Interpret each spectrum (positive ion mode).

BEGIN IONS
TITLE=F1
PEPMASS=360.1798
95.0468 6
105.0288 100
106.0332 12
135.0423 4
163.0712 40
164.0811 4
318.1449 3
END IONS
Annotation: Ion formula probably C20H26NO5+. This ion alone may not settle the call. Much of the strong signal is not assigned to this ion. It comes off at 11.0 min.

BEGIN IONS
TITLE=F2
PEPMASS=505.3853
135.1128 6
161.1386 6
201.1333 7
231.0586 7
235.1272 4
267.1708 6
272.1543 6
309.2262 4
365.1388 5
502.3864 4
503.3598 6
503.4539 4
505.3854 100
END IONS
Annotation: Ion formula probably C31H53O5+. A better scan would help confirm this. It comes off at 10.4 min.

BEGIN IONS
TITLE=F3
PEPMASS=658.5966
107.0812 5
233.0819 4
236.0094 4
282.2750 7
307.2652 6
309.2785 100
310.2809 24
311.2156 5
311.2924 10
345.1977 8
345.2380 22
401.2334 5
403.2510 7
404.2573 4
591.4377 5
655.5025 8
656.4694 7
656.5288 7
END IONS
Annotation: Tentative formulas, best first: C39H80NO6+ (29% of fragment height). It comes off at 11.0 min.

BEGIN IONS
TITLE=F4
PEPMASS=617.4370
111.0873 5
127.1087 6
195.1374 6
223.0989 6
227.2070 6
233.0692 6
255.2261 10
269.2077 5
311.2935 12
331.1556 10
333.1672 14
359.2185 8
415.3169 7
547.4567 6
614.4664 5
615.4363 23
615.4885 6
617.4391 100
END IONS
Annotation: Ion formula probably C35H62NaO7+. This ion alone may not settle the call. It comes off at 10.5 min.

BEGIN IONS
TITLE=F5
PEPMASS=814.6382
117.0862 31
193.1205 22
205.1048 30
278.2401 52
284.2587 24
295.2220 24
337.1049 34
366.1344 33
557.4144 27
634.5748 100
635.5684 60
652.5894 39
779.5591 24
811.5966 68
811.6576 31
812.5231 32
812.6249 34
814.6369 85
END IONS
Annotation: Ion formula probably C46H88NO10+. It comes off at 10.6 min.

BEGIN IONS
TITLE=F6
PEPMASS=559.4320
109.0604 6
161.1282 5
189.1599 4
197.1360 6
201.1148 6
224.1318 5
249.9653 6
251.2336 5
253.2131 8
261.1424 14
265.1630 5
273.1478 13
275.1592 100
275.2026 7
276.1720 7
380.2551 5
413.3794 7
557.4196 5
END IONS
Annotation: Ion formula probably C33H60NaO5+. A better scan would help confirm this. It comes off at 10.9 min.

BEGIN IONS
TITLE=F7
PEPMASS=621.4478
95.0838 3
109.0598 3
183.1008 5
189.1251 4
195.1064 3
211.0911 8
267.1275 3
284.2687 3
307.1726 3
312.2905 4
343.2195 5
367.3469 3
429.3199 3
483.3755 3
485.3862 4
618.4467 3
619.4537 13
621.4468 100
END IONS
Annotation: Ion formula probably C38H62NaO5+. This ion alone may not settle the call. It comes off at 10.9 min.

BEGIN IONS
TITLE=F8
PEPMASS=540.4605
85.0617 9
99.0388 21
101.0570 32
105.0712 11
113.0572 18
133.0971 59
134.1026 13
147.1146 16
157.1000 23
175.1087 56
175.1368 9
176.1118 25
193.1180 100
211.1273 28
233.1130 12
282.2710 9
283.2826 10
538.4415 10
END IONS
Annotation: Ion formula probably C32H62NO5+. This ion alone may not settle the call. Much of the strong signal is not assigned to this ion. It comes off at 10.9 min.

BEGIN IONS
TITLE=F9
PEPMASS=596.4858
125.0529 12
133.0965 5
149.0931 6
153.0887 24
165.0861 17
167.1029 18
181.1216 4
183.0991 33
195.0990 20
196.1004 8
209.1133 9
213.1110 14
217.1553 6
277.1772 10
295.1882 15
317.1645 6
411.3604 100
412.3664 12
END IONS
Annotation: Composition C35H66NO6+; not identified further. A better scan would help confirm this. Much of the strong signal is not assigned to this ion. It comes off at 10.9 min.

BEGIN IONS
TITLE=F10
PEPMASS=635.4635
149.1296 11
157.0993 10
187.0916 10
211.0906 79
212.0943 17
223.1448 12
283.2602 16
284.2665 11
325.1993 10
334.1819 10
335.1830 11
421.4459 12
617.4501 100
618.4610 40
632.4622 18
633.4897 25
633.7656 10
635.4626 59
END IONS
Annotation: Ion formula probably C39H64NaO5+. It comes off at 10.6 min.

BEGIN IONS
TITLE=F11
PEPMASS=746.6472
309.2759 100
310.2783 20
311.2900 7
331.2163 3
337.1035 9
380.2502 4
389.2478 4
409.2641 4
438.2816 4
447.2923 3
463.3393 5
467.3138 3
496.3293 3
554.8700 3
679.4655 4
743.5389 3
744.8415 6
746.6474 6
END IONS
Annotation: Ion formula probably C43H88NO8+. This ion alone may not settle the call. It comes off at 10.7 min.

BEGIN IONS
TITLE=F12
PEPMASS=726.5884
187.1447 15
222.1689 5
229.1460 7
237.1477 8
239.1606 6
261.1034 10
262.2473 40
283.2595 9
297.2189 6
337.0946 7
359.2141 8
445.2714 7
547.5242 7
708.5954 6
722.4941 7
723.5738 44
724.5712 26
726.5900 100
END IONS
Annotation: Composition C42H80NO8+; not identified further. A better scan would help confirm this. It comes off at 11.1 min.

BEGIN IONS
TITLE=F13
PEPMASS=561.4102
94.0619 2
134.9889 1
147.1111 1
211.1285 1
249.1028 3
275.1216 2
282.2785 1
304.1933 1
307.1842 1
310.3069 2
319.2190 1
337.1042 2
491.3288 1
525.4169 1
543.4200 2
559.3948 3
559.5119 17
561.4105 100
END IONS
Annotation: Ion formula probably C34H57O6+. A better scan would help confirm this. It comes off at 10.6 min.

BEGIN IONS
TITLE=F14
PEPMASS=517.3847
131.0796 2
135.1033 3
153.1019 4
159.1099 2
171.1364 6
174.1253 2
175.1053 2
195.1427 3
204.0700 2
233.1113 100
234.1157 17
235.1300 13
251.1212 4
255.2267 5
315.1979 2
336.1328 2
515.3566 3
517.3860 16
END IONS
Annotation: Ion formula probably C30H54NaO5+. This ion alone may not settle the call. Much of the strong signal is not assigned to this ion. It comes off at 10.3 min.

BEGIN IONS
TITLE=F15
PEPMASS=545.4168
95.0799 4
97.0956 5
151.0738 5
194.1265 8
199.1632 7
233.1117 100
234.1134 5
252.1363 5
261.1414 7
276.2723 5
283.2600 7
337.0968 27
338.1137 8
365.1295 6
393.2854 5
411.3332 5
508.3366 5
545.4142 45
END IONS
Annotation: Ion formula probably C32H58NaO5+. A better scan would help confirm this. Much of the strong signal is not assigned to this ion. It comes off at 11.0 min.

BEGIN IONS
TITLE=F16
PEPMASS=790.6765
99.0472 2
115.0711 3
117.0840 3
157.1194 3
175.1286 4
233.1824 2
309.2766 100 C20H37O2+
310.2782 14
311.2868 6
315.2833 3
335.2894 5
350.2083 2
438.7918 2
445.2210 3
787.5690 13
788.5251 3
788.6009 4
790.6780 12 C45H92NO9+ precursor
END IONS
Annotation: C45H92NO9+; most likely C45H88O9 as [M+NH4]+. No structure assigned. A better scan would help confirm this. Confidence 0.74. It comes off at 11.0 min.
Chance of each structure for C45H88O9 [M+NH4]+: CCCCCCCCC=CCCCCCCCC(=O)OCCOCCOCCOCCOCCOCCOCCOCCCCCCCCCCCCC (in silico) 0.15; none of these 0.85

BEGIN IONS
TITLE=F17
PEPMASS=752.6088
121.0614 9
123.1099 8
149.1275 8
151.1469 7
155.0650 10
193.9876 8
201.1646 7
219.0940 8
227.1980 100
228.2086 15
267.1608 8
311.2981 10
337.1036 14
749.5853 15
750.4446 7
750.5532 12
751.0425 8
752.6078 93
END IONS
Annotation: Low-mass fragments fit 151.1469 C11H19+, 149.1275 C6H17N2O2+. It comes off at 10.5 min.

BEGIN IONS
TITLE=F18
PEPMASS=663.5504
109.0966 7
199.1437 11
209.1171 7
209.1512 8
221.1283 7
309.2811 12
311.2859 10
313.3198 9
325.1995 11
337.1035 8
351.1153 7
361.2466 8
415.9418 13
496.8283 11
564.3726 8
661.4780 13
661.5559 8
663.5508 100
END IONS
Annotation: Ion formula probably C41H75O6+. A better scan would help confirm this. It comes off at 10.9 min.

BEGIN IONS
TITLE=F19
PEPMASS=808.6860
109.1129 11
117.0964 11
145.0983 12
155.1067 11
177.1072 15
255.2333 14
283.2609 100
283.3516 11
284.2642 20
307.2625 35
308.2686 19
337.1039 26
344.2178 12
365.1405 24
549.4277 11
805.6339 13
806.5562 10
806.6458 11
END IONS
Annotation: Ion formula probably C45H94NO10+. A better scan would help confirm this. It comes off at 10.8 min.

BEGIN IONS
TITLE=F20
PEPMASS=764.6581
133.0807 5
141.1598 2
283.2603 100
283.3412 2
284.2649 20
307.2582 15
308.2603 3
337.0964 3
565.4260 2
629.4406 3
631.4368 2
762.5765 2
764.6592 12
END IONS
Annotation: Ion formula probably C43H90NO9+. A better scan would help confirm this. It comes off at 10.8 min.

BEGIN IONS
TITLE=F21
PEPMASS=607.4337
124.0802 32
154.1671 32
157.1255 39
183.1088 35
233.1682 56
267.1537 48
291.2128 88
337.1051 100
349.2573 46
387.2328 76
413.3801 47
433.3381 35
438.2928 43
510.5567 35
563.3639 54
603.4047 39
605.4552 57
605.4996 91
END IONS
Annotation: Ion formula probably C37H60NaO5+. This ion alone may not settle the call. It comes off at 10.6 min.

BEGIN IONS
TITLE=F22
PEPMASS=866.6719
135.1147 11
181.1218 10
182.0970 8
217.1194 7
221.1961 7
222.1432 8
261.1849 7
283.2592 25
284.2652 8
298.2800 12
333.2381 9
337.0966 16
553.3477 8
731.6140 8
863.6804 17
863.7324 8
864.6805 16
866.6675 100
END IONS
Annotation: Ion formula probably C48H93NNaO10+. This ion alone may not settle the call. It comes off at 11.1 min.

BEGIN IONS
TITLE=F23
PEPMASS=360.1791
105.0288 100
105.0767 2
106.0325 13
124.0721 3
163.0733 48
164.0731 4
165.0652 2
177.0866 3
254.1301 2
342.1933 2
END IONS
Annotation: Ion formula probably C20H26NO5+. This ion alone may not settle the call. Much of the strong signal is not assigned to this ion. It comes off at 10.4 min.

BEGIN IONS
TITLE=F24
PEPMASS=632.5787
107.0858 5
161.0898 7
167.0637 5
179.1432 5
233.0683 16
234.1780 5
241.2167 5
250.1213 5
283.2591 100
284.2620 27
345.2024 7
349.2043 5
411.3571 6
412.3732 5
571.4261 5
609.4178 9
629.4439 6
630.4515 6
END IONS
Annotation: Composition C37H78NO6+; not identified further. A better scan would help confirm this. Much of the strong signal is not assigned to this ion. It comes off at 10.8 min.

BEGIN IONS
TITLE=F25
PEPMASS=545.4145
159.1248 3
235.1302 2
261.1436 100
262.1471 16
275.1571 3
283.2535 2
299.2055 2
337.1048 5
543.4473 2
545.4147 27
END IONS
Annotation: Ion formula probably C32H58NaO5+. A better scan would help confirm this. It comes off at 10.4 min.

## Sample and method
Source: Homo sapiens
Acquired on: maXis
Study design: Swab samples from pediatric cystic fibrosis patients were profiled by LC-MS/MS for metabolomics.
Clinical group: pediatric cystic fibrosis
Method: maXis LC-MS/MS
Data set: Pediatric CF samples
Tags: Cystic fibrosis, pediatric
MassIVE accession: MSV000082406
